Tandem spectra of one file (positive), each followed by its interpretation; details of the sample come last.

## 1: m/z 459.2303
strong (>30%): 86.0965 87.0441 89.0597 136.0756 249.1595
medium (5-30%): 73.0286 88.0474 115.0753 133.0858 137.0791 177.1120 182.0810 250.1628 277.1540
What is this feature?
Fragments with one fitting formula: 136.0756 C8H10NO+, 115.0753 C6H11O2+, 89.0597 C4H9O2+, 87.0441 C4H7O2+, 86.0965 C5H12N+, 73.0286 C3H5O2+. Possible markers: 136.0756 (tyrosine immonium), 89.0597 (polyethylene glycol unit), 86.0965 (leucine or isoleucine immonium). RT 185 s.

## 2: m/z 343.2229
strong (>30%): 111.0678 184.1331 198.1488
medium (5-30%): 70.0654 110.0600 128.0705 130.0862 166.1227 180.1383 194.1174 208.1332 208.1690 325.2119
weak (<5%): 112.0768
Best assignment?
Likely formula C17H30N2O5 ([M+H]+, ion C17H31N2O5+). Likely class: Carboxylic acids and derivatives. (p = 0.86). RT 236 s.
Peaks: 70.0654 = C4H8N+; 110.0600 = C6H8NO+; 128.0705 = C6H10NO2+; 130.0862 = C6H12NO2+; 166.1227 = C10H16NO+; 180.1383 = C11H18NO+; 184.1331 = C10H18NO2+; 194.1174 = C11H16NO2+; 198.1488 = C11H20NO2+; 208.1332 = C12H18NO2+; 208.1690 = C13H22NO+; 325.2119 = C17H29N2O4+ loss of H2O

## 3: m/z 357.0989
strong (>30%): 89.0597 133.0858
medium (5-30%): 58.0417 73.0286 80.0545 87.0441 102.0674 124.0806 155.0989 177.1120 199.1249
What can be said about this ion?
Fragments with one fitting formula: 89.0597 C4H9O2+, 87.0441 C4H7O2+, 73.0286 C3H5O2+. Possible markers: 89.0597 (polyethylene glycol unit). RT 191 s.

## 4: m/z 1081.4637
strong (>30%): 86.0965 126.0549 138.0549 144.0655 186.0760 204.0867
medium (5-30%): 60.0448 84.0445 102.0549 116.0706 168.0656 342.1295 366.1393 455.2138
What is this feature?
Fragments with one fitting formula: 168.0656 C8H10NO3+, 144.0655 C6H10NO3+, 138.0549 C7H8NO2+, 126.0549 C6H8NO2+, 116.0706 C5H10NO2+, 102.0549 C4H8NO2+, 86.0965 C5H12N+, 84.0445 C4H6NO+, 60.0448 C2H6NO+. Possible markers: 86.0965 (leucine or isoleucine immonium), 84.0445 (glutamate or glutamine fragment). RT 150 s.

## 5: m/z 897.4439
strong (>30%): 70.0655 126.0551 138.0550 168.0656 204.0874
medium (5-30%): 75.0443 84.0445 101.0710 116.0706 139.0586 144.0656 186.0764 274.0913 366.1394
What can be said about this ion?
Fragments with one fitting formula: 168.0656 C8H10NO3+, 144.0656 C6H10NO3+, 138.0550 C7H8NO2+, 126.0551 C6H8NO2+, 116.0706 C5H10NO2+, 101.0710 C4H9N2O+, 84.0445 C4H6NO+, 75.0443 C3H7O2+, 70.0655 C4H8N+. Possible markers: 84.0445 (glutamate or glutamine fragment), 70.0655 (proline immonium). RT 143 s.

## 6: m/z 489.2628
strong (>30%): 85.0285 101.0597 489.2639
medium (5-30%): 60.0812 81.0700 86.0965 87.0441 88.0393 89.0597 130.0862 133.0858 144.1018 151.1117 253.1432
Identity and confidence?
Ranked ion formulas (unconfirmed): C23H41N2O7S+ (score 0.62, explains 100%). If C23H41N2O7S+: fragments: 253.1432 C14H21O4+, 151.1117 C10H15O+, 144.1018 C7H14NO2+, 130.0862 C6H12NO2+, 101.0597 C5H9O2+, 89.0597 C4H9O2+, 88.0393 C3H6NO2+, 87.0441 C4H7O2+, 86.0965 C5H12N+, 85.0285 C4H5O2+, 81.0700 C6H9+, 60.0812 C3H10N+. RT 205 s.

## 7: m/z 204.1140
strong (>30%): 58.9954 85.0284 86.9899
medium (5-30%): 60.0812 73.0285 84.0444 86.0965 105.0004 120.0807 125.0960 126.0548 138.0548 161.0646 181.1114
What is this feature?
Fragments with one fitting formula: 125.0960 C8H13O+, 120.0807 C8H10N+, 86.0965 C5H12N+, 84.0444 C4H6NO+, 60.0812 C3H10N+. Possible markers: 120.0807 (phenylalanine immonium). RT 160 s.

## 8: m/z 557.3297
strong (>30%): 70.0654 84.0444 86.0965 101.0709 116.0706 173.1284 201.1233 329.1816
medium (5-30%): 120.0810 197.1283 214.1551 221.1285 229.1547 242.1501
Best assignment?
Likely formula C25H44N6O8 ([M+H]+, ion C25H45N6O8+). (p = 0.85). RT 190 s.
Peaks: 70.0654 = C4H8N+; 84.0444 = C4H6NO+; 86.0965 = C5H12N+; 101.0709 = C4H9N2O+; 116.0706 = C5H10NO2+; 120.0810 = C8H10N+; 173.1284 = C8H17N2O2+; 197.1283 = C10H17N2O2+; 201.1233 = C9H17N2O3+; 214.1551 = C10H20N3O2+; 221.1285 = C12H17N2O2+; 229.1547 = C11H21N2O3+; 242.1501 = C11H20N3O3+; 329.1816 = C14H25N4O5+

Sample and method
Species: Homo sapiens
Acquired on: Q Exactive
Study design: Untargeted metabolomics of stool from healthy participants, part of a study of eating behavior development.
Method: C18 RP-UHPLC, Q Exactive, positive mode
Extract: ethanol-water (9:1)
Material: stool
Clinical group: healthy
Dataset: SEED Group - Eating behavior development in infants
Keywords: Metabolomics
MassIVE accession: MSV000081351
